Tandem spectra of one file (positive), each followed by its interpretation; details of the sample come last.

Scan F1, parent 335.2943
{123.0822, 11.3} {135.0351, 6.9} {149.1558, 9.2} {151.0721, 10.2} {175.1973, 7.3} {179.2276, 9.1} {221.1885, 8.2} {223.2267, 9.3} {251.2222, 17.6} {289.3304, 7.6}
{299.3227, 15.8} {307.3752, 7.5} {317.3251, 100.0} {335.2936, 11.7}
The ion is C22H39O2+. This scan alone may not settle the call. Much of the strong signal is not assigned to this ion. Eluted at 1248 s.

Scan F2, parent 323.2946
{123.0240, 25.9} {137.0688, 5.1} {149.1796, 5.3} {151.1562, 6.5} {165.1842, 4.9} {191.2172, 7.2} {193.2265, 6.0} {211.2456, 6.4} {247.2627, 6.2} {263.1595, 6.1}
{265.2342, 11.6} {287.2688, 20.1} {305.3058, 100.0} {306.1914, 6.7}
The ion is C21H39O2+. This scan alone may not settle the call. Much of the strong signal is not assigned to this ion. Eluted at 1249 s.

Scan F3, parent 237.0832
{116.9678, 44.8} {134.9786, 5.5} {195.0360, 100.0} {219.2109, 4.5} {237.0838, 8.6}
Probably not a sample metabolite as such: calcium adduct ion, CaC8H21O3S+. Confidence 0.93. Eluted at 1249 s.

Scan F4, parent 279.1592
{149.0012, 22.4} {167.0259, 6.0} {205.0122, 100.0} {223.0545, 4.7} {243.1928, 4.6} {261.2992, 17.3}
The ion is C16H23O4+. This scan alone may not settle the call. Much of the strong signal is not assigned to this ion. Eluted at 1253 s.

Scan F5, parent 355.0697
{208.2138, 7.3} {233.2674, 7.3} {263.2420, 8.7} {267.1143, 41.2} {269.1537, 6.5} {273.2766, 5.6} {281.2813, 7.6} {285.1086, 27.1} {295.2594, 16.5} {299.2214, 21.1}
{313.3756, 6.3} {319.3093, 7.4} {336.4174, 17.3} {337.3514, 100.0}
Likely siloxane background ion. This scan alone may not settle the call. Confidence 0.93. Eluted at 1257 s.

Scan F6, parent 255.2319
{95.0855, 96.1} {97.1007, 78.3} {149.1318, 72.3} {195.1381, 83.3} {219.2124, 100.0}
Likely formula C16H30O2 ([M+H]+, ion C16H31O2+). Eluted at 1260 s.

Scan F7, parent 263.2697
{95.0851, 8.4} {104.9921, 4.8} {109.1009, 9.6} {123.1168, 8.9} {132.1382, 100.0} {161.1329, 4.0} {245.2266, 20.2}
Tentative composition C14H35N2O2+. Confidence 0.74. Eluted at 1263 s.
Assigned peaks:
- 95.0851 C7H11+
- 109.1009 C8H13+
- 123.1168 C9H15+
- 132.1382 C7H18NO+

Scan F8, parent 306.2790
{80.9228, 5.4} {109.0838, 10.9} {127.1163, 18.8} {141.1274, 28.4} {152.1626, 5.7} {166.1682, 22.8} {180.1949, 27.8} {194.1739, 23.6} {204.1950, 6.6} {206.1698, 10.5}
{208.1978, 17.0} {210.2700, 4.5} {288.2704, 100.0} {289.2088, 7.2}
Tentative composition C20H36NO+. Much of the strong signal is not assigned to this ion. Eluted at 1268 s.

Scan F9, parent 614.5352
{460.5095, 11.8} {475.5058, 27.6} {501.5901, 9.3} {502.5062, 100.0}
Tentative composition C36H72NO6+. This scan alone may not settle the call. Eluted at 1270 s.

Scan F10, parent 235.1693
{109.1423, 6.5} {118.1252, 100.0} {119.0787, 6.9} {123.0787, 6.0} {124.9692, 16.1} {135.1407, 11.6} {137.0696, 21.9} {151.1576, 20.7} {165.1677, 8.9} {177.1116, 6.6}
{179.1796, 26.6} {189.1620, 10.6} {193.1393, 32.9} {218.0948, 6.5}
Tentative composition C15H23O2+. Much of the strong signal is not assigned to this ion. Eluted at 1273 s.

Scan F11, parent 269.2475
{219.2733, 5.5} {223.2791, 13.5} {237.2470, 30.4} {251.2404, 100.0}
Tentative composition C17H33O2+. Eluted at 1274 s.

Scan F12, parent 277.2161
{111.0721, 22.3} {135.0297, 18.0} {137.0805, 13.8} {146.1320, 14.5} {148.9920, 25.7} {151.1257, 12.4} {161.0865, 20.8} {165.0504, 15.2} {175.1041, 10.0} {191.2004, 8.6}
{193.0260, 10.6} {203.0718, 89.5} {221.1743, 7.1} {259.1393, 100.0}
The ion is C18H29O2+. This scan alone may not settle the call. Much of the strong signal is not assigned to this ion. Eluted at 1275 s.

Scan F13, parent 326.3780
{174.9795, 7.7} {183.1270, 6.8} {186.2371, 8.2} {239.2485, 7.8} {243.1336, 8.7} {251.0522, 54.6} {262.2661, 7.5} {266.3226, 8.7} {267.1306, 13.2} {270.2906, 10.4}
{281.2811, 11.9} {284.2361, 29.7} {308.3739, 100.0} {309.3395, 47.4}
Tentative composition C22H48N+. Much of the strong signal is not assigned to this ion. Eluted at 1279 s.

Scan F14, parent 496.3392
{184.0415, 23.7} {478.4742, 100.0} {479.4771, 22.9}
The ion is C24H51NO7P+. This scan alone may not settle the call. Much of the strong signal is not assigned to this ion. Eluted at 1280 s.

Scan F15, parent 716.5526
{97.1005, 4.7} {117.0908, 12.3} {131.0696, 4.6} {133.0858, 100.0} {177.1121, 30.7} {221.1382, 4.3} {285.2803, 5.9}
Tentatively CCCCCCCCCCCCCCOCCOCCOCCOCCOCCOCCOCCOCCOCCOCCOCCO or a related isomer (C36H74O12, [M+NH4]+). Class: Organooxygen compounds. Confidence 0.51. Eluted at 1281 s.
Assigned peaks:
- 97.1005 C7H13+
- 117.0908 C6H13O2+
- 131.0696 C6H11O3+
- 133.0858 C6H13O3+
- 177.1121 C8H17O4+
- 221.1382 C10H21O5+
Ranked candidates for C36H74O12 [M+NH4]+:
- CCCCCCCCCCCCCCOCCOCCOCCOCCOCCOCCOCCOCCOCCOCCOCCO 0.51
- something else 0.49

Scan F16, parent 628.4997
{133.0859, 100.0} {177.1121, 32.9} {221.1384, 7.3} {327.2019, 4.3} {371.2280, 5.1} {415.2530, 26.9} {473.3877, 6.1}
Tentatively CCCCCCCCCCCCCCOCCOCCOCCOCCOCCOCCOCCOCCOCCO or a related isomer (C32H66O10, [M+NH4]+). Class: Organooxygen compounds. Confidence 0.51. Eluted at 1282 s.
Assigned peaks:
- 133.0859 C6H13O3+
- 177.1121 C8H17O4+
- 221.1384 C10H21O5+
- 327.2019 C14H31O8+
- 371.2280 C16H35O9+
- 415.2530 C18H39O10+
Ranked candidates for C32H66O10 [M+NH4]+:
- CCCCCCCCCCCCCCOCCOCCOCCOCCOCCOCCOCCOCCOCCO 0.42
- something else 0.58

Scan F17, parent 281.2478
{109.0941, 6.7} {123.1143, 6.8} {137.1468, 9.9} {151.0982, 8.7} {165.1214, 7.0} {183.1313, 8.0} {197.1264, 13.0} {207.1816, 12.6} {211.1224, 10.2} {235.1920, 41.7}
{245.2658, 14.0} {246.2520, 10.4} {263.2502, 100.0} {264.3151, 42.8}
The ion is C18H33O2+. This scan alone may not settle the call. Much of the strong signal is not assigned to this ion. Eluted at 1286 s.

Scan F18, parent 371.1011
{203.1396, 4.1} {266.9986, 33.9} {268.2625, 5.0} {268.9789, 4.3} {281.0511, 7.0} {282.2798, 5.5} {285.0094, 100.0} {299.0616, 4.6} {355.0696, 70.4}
Likely siloxane background ion. This scan alone may not settle the call. Confidence 0.93. Eluted at 1290 s.

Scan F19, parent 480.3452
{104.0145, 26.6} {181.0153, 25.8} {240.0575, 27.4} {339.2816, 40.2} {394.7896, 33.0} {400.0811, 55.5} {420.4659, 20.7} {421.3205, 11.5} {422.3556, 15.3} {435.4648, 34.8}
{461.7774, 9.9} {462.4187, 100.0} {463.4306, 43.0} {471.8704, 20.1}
The ion is C24H51NO6P+. This scan alone may not settle the call. Eluted at 1304 s.

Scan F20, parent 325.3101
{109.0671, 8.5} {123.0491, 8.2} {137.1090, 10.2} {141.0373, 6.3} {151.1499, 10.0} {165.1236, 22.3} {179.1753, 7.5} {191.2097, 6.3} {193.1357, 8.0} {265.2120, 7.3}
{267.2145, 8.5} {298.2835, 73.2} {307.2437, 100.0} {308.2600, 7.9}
The ion is C21H41O2+. This scan alone may not settle the call. Much of the strong signal is not assigned to this ion. Eluted at 1308 s.

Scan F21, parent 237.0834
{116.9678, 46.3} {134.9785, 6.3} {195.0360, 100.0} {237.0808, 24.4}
Probably not a sample metabolite as such: calcium adduct ion, CaC8H21O3S+. Confidence 0.93. Eluted at 1308 s.

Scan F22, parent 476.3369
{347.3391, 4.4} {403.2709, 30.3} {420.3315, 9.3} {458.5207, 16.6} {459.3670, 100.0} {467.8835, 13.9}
Tentative composition C28H46NO5+. This scan alone may not settle the call. Much of the strong signal is not assigned to this ion. Eluted at 1310 s.

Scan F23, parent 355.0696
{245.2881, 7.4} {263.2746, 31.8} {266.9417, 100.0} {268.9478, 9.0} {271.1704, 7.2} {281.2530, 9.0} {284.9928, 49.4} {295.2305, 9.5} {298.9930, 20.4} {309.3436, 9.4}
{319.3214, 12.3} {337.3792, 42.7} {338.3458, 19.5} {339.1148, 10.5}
Likely siloxane background ion. This scan alone may not settle the call. Confidence 0.93. Eluted at 1315 s.

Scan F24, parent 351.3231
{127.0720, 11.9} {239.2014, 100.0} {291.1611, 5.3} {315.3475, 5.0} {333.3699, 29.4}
Tentative composition C19H39N6+. This scan alone may not settle the call. Much of the strong signal is not assigned to this ion. Eluted at 1317 s.

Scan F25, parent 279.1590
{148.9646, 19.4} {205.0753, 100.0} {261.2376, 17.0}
The ion is C16H23O4+. This scan alone may not settle the call. Much of the strong signal is not assigned to this ion. Eluted at 1318 s.

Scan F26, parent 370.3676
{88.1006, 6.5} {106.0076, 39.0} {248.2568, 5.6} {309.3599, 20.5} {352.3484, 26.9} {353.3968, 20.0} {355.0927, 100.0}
Tentative composition C23H48NO2+. This scan alone may not settle the call. Much of the strong signal is not assigned to this ion. Eluted at 1321 s.

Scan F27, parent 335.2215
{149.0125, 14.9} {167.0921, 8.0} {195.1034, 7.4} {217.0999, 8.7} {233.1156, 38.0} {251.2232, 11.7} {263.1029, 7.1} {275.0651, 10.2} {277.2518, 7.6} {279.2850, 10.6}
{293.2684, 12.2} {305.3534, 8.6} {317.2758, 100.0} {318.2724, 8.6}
Tentative composition C20H31O4+. Much of the strong signal is not assigned to this ion. Eluted at 1322 s.

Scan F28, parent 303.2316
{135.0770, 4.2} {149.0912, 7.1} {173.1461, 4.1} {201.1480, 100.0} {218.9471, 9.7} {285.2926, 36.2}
The ion is C20H31O2+. This scan alone may not settle the call. Much of the strong signal is not assigned to this ion. Eluted at 1324 s.

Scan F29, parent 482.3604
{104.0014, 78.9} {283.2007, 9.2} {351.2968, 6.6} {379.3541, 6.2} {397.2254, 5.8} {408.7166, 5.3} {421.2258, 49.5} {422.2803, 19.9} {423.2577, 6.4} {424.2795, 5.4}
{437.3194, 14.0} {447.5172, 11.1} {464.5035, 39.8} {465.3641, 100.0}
The ion is C24H53NO6P+. This scan alone may not settle the call. Much of the strong signal is not assigned to this ion. Eluted at 1326 s.

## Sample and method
Species: Homo sapiens
MS platform: LTQ Orbitrap Velos
Treatment: mock infection (no virus)
Time: 0 h
Method: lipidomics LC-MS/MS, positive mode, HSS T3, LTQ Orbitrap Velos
Material: primary lung fibroblasts
Data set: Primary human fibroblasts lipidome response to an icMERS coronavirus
